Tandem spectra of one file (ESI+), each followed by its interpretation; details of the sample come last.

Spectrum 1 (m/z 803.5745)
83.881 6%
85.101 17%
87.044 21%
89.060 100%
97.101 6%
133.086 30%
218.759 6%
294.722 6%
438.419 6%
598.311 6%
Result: Ion C40H83O15+, likely [M+H]+ of C40H82O15; structure open. Likely class: Organooxygen compounds. Estimated probability 0.83. Retention time: 388 s.
Annotated peaks: 133.086 C6H13O3+ | 97.101 C7H13+ | 89.060 C4H9O2+ | 87.044 C4H7O2+ | 85.101 C6H13+
Possible structures for C40H82O15 [M+H]+ (probability): CCCCCCCCCCCCOCCOCCOCCOCCOCCOCCOCCOCCOCCOCCOCCOCCOCCOCCO (0.44) | something else (0.56)

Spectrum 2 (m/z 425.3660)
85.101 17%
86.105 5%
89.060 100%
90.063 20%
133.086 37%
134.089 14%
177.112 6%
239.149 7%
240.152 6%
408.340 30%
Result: Tentatively Laureth-5, CCCCCCCCCCCCOCCOCCOCCOCCOCCO or a related isomer (C22H46O6, [M+NH4]+). What was isolated is the M+1 isotope of that ion. Estimated probability 0.66. Retention time: 396 s.

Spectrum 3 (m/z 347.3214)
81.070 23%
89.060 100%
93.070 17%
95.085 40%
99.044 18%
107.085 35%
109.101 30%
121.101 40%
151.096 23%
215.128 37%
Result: Small ions: 121.101 C9H13+, 109.101 C8H13+, 107.085 C8H11+, 99.044 C5H7O2+, 95.085 C7H11+, 93.070 C7H9+, 89.060 C4H9O2+, 81.070 C6H9+. Commonly read as 89.060 (polyethylene glycol unit), though other structures fit. Formula: undetermined. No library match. Retention time: 444 s.

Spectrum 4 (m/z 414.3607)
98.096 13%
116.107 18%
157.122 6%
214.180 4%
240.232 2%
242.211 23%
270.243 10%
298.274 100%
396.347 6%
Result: Small ions: 157.122 C9H17O2+, 116.107 C6H14NO+, 98.096 C6H12N+. Formula: undetermined. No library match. Retention time: 445 s.

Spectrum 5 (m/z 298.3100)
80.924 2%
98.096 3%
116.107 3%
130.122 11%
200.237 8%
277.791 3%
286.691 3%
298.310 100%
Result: Tentatively Tridemorph, CCCCCCCCCCCCCN1CC(C)OC(C)C1 or a related isomer (C19H39NO, [M+H]+). Estimated probability 0.65. Retention time: 477 s.
Annotated peaks: 298.310 C19H40NO+ precursor | 200.237 C13H30N+ | 130.122 C7H16NO+ | 116.107 C6H14NO+ | 98.096 C6H12N+
Possible structures for C19H39NO [M+H]+ (probability): Tridemorph, CCCCCCCCCCCCCN1CC(C)OC(C)C1 (0.65) | something else (0.35)

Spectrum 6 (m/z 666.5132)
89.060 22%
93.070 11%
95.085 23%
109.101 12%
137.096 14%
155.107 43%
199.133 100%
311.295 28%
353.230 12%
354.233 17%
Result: Small ions: 155.107 C9H15O2+, 137.096 C9H13O+, 109.101 C8H13+, 95.085 C7H11+, 93.070 C7H9+, 89.060 C4H9O2+. Commonly read as 89.060 (polyethylene glycol unit), though other structures fit. Formula: undetermined. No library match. Retention time: 479 s.

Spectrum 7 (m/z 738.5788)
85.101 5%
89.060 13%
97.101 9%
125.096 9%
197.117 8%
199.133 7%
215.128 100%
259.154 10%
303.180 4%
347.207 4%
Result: Small ions: 125.096 C8H13O+, 97.101 C7H13+, 89.060 C4H9O2+, 85.101 C6H13+. Formula: undetermined. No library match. Retention time: 495 s.

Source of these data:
Species named by the depositors: Homo sapiens
Instrument: Q Exactive
Preparation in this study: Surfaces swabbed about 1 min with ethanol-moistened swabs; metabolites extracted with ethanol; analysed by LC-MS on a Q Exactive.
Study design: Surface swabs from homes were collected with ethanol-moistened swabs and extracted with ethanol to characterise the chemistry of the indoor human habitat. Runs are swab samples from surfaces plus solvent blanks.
Extract: ethanol
Material: surface swab
Setting: house
Dataset: Homechem LCMS data
